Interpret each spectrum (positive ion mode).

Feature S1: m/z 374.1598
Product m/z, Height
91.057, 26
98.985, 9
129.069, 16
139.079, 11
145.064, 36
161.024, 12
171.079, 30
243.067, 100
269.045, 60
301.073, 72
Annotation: Tentative composition C20H24NO6+. Estimated probability 0.64. Elutes at 5.3 min.
Annotated peaks: 301.073 = C16H13O6+ (loss of C4H11N); 243.067 = C14H11O4+; 161.024 = C9H5O3+; 145.064 = C10H9O+; 129.069 = C10H9+

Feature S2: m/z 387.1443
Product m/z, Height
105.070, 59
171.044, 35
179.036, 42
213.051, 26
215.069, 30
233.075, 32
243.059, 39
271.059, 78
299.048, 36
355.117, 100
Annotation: Tentative composition C21H23O7+. Another ion of the same compound would help confirm this. Elutes at 5.3 min.

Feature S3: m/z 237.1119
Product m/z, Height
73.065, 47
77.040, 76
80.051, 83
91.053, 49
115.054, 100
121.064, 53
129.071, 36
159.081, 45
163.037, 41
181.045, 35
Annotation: Likely formula C13H16O4 ([M+H]+, ion C13H17O4+). Elutes at 5.2 min.

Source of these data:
Source given for the study: unidentified soil organisms
Acquired on: TripleTOF 5600
Method: positive mode, TripleTOF 5600
Material: soil
Title: Nitrogen deposition soil samples
Repository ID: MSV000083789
